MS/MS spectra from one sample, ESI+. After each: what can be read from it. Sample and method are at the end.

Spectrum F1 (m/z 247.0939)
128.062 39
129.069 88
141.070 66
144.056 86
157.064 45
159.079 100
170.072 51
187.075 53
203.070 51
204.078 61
Tentatively Olivetolcarboxylic acid, CCCCCc1cc(O)cc(O)c1C(=O)O (C12H16O4, [M+Na]+). RT = 198 s.
Chance of each structure for C12H16O4 [M+Na]+: Olivetolcarboxylic acid, CCCCCc1cc(O)cc(O)c1C(=O)O 58%; none of these 42%
Peak formulas, by exact mass: 187.075: C12H11O2+; 157.064: C11H9O+; 141.070: C11H9+; 129.069: C10H9+

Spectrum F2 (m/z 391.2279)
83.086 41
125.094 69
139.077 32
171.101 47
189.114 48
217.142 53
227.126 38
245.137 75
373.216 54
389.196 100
Precursor loses H2O to 373.216. Fragments with one fitting formula: 83.086 C6H11+. RT = 266 s

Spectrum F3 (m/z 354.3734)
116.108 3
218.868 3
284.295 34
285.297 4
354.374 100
Tentatively N-(3-methylbutyl)octadecanamide, CCCCCCCCCCCCCCCCCC(=O)NCCC(C)C or a related isomer (C23H47NO, [M+H]+). RT = 573 s.
Chance of each structure for C23H47NO [M+H]+: amylamine-C18:0, CCCCCCCCCCCCCCCCCC(=O)NCCCCC 16%; N-(3-methylbutyl)octadecanamide, CCCCCCCCCCCCCCCCCC(=O)NCCC(C)C 4%; none of these 80%
Peak formulas, by exact mass: 354.374: precursor; 284.295: C18H38NO+; 116.108: C6H14NO+

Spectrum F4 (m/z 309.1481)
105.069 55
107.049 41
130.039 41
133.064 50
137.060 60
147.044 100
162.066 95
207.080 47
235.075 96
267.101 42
Ion formula probably C20H21O3+. RT = 320 s.
Peak formulas, by exact mass: 267.101: C17H15O3+; 235.075: C16H11O2+; 207.080: C15H11O+; 147.044: C9H7O2+; 137.060: C8H9O2+; 133.064: C9H9O+; 107.049: C7H7O+; 105.069: C8H9+

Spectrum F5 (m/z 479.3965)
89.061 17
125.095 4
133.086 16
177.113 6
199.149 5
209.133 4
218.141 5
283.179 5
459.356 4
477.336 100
Ion formula probably C26H55O7+. Much of the strong signal is not assigned to this ion. RT = 455 s

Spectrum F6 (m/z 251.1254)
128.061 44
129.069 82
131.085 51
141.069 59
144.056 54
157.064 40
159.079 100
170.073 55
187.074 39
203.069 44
Candidate ion formulas, none certain: C14H19O4+, score 0.34. RT = 197 s

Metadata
Species: Homo sapiens
Mass spectrometer: maXis
Material: rectal swab
Treatment: before probiotic supplement
Method: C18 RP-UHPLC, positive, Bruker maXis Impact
Clinical group: pregnant
Title: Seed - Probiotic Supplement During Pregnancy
